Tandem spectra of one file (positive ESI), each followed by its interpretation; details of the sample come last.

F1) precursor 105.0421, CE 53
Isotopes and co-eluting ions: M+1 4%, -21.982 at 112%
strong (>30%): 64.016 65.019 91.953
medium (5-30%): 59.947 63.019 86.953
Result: The ion is C4H6N2Na+. Another ion of the same compound would help confirm this. Much of the strong signal is not assigned to this ion. Retention time: 11.9 min.

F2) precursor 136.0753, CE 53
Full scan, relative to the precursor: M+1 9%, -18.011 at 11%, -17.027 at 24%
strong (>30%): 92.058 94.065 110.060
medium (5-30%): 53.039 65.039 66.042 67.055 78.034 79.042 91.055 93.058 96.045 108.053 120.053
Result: The ion is C8H10NO+. Estimated probability 1.00. Retention time: 10.1 min.
Peak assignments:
  53.039 C4H5+ (loss of C4H5NO)
  65.039 C5H5+ (loss of C3H5NO)
  67.055 C5H7+ (loss of C3H3NO)
  78.034 C5H4N+ (loss of C3H6O)
  91.055 C7H7+ (loss of CH3NO)
  94.065 C6H8N+ (loss of C2H2O)
  96.045 C5H6NO+ (loss of C3H4)
  110.060 C6H8NO+ (loss of C2H2)

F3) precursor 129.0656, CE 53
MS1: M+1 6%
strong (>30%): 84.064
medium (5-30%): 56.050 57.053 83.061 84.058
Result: The ion is C5H9N2O2+. Much of the strong signal is not assigned to this ion. Retention time: 11.8 min.

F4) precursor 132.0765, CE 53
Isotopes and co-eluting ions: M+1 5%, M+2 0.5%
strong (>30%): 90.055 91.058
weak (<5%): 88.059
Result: The ion is C4H10N3O2+. Much of the strong signal is not assigned to this ion. Retention time: 11.3 min.

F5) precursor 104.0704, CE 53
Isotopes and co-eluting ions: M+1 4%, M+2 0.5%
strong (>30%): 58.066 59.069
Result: Likely formula C4H9NO2 ([M+H]+, ion C4H10NO2+). Much of the strong signal is not assigned to this ion. Retention time: 10.4 min.

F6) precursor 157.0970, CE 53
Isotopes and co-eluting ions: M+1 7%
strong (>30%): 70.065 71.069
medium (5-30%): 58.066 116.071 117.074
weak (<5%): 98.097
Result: The ion is C7H13N2O2+. Much of the strong signal is not assigned to this ion. Retention time: 11.0 min.

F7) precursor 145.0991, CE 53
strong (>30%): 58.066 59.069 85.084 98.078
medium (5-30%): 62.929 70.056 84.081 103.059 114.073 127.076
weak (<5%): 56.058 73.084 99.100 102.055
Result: No confident formula. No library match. The spectrum may be mixed. Retention time: 10.1 min.

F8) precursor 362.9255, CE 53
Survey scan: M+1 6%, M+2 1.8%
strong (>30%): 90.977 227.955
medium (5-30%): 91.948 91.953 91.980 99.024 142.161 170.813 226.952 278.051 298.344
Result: Likely inorganic or metal-containing ion. Estimated probability 0.80. Retention time: 11.6 min.

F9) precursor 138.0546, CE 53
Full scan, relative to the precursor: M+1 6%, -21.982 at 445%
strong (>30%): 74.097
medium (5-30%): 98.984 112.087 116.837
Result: The ion is C7H8NO2+. Much of the strong signal is not assigned to this ion. Retention time: 10.5 min.

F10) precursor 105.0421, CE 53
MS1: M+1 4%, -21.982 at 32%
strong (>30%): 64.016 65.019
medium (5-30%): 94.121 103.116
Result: Tentative composition C4H6N2Na+. A better scan would help confirm this. Estimated probability 0.76. Retention time: 11.5 min.
Peak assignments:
  64.016 C2H3NNa+ (loss of C2H3N)

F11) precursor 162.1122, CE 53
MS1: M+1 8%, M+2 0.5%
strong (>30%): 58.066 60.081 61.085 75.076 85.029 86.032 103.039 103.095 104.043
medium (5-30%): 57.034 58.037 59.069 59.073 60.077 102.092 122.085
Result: The ion is C7H16NO3+. Much of the strong signal is not assigned to this ion. Retention time: 11.0 min.

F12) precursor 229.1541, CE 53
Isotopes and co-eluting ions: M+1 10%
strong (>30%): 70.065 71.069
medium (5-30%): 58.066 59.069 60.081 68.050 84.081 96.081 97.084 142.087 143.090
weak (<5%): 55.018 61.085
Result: [M]+ of C11H21N2O3, probably Tmap, CC(C(=O)N1CCCC1C(=O)[O-])[N+](C)(C)C. Likely class: Carboxylic acids and derivatives. Estimated probability 0.75. Retention time: 10.9 min.
Ranked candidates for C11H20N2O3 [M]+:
  Tmap, CC(C(=O)N1CCCC1C(=O)[O-])[N+](C)(C)C (0.75)
  not listed (0.25)
Peak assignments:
  55.018 C3H3O+
  58.066 C3H8N+
  60.081 C3H10N+ protonated trimethylamine
  68.050 C4H6N+
  70.065 C4H8N+ pyrrolinium (proline/pyrrolidine immonium)
  84.081 C5H10N+
  96.081 C6H10N+
  142.087 C7H12NO2+ (loss of C4H9NO)

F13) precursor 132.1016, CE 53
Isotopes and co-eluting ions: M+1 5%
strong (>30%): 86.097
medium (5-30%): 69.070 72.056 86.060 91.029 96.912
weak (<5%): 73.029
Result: [M+H]+ of C6H13NO2; a weak lead is Isoleucine, CCC(C)C(N)C(=O)O or something close to it. Likely class: Carboxylic acids and derivatives. Estimated probability 0.52. Retention time: 10.5 min.
Ranked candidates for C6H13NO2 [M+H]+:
  Isoleucine, CCC(C)C(N)C(=O)O (0.26)
  Leucine, CC(C)CC(N)C(=O)O (0.09)
  Norleucine, CCCCC(N)C(=O)O (0.03)
  not listed (0.62)
Peak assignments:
  69.070 C5H9+ (loss of CH5NO2)
  73.029 C3H5O2+ (loss of C3H9N)
  86.060 C4H8NO+ (loss of C2H6O)
  86.097 C5H12N+ (loss of CH2O2)

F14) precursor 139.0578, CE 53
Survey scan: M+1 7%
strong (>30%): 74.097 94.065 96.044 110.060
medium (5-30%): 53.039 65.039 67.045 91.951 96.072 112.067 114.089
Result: Tentative composition C7H8NO2+. The selected precursor is its M+1 isotope peak. Estimated probability 0.89. Retention time: 10.1 min.

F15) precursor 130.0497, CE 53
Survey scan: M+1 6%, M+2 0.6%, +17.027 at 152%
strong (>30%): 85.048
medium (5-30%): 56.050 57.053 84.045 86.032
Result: The ion is C5H8NO3+. Much of the strong signal is not assigned to this ion. Retention time: 12.0 min.

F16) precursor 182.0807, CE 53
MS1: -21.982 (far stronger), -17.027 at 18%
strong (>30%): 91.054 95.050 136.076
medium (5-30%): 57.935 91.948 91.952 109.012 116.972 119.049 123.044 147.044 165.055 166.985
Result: [M+H]+ of C9H11NO3, probably Tyrosine, NC(Cc1ccc(O)cc1)C(=O)O. Likely class: Carboxylic acids and derivatives. Estimated probability 0.74. Retention time: 10.3 min.
Ranked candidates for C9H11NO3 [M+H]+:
  Tyrosine, NC(Cc1ccc(O)cc1)C(=O)O (0.74)
  not listed (0.26)
Peak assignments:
  91.054 C7H7+ benzyl/tropylium
  95.050 C6H7O+ from *c1ccc(O)cc1
  119.049 C8H7O+ (loss of CH5NO2)
  123.044 C7H7O2+ (loss of C2H5NO)
  136.076 C8H10NO+ tyrosine immonium
  147.044 C9H7O2+ (loss of H2O + NH3)
  165.055 C9H9O3+ (loss of NH3)

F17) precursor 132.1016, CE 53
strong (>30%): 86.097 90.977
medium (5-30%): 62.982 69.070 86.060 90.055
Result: [M+H]+ of C6H13NO2; a weak lead is Leucine, CC(C)CC(N)C(=O)O or something close to it. Likely class: Carboxylic acids and derivatives. Estimated probability 0.64. The spectrum may be mixed. Retention time: 11.7 min.
Ranked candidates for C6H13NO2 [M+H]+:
  Leucine, CC(C)CC(N)C(=O)O (0.64)
  Isoleucine, CCC(C)C(N)C(=O)O (0.04)
  not listed (0.32)
Peak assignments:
  69.070 C5H9+ (loss of CH5NO2)
  86.060 C4H8NO+ (loss of C2H6O)
  86.097 C5H12N+ (loss of CH2O2)
  90.055 C3H8NO2+ (loss of C3H6)

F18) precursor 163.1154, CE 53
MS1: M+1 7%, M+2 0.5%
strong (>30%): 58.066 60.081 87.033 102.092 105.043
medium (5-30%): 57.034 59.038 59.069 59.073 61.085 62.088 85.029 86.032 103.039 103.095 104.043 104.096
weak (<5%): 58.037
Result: The ion is C7H16NO3+. Likely class: Organonitrogen compounds. The selected precursor is its M+1 isotope peak. Estimated probability 0.98. Retention time: 10.9 min.

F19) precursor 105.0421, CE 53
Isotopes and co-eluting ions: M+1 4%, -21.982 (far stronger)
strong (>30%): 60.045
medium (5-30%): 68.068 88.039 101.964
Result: The ion is C4H6N2Na+. Another ion of the same compound would help confirm this. Much of the strong signal is not assigned to this ion. Retention time: 12.5 min.

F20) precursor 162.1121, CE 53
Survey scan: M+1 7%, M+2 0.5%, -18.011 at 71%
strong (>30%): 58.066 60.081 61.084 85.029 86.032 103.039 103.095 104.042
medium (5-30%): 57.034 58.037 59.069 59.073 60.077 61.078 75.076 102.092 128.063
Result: The ion is C7H16NO3+. Much of the strong signal is not assigned to this ion. Retention time: 10.6 min.

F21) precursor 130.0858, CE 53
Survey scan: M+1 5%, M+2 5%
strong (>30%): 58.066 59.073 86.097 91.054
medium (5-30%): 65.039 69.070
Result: Tentatively 2-(trimethylazaniumyl)prop-2-enoate, C=C(C(=O)[O-])[N+](C)(C)C (C6H12NO2, [M]+). Estimated probability 0.56. Retention time: 10.1 min.
Ranked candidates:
  2-(trimethylazaniumyl)prop-2-enoate, C=C(C(=O)[O-])[N+](C)(C)C as [M]+ (0.56)
  trimethyl(prop-2-enoyloxy)azanium, C=CC(=O)O[N+](C)(C)C as [M]+ (0.07)
  not listed (0.37)
Peak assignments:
  58.066 C3H8N+ (loss of C3H4O2)
  65.039 C5H5+ (loss of CH7NO2)
  69.070 C5H9+ (loss of CH3NO2)
  86.097 C5H12N+ (loss of CO2)

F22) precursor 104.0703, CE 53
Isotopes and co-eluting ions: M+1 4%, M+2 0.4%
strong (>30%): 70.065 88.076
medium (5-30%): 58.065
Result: The ion is C4H10NO2+. Retention time: 10.4 min.

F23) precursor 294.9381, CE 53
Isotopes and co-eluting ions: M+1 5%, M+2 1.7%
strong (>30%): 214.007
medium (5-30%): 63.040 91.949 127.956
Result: Likely inorganic or metal-containing ion. A better scan would help confirm this. Estimated probability 0.78. Retention time: 11.8 min.

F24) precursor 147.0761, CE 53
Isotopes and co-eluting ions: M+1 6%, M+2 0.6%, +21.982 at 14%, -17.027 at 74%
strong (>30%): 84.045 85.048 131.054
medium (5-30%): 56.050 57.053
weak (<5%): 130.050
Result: The ion is C5H11N2O3+. Much of the strong signal is not assigned to this ion. Retention time: 12.0 min.

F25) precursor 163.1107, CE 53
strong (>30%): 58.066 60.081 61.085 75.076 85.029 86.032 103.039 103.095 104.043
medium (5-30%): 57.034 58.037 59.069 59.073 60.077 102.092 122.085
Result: No confident formula. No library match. The spectrum may be mixed. Retention time: 11.0 min.

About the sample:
Organism or sample type: Rattus norvegicus
MS platform: Thermo Q Exactive Orbitrap
Treatment: vehicle (saline)
Health: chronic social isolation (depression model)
Time: 3 weeks treatment
Material: serum
Sample metadata: chromatography: HILIC; SeQuant ZIC-HILIC (150 x 2.1mm,5um); group: Chronic social isolation
Dataset: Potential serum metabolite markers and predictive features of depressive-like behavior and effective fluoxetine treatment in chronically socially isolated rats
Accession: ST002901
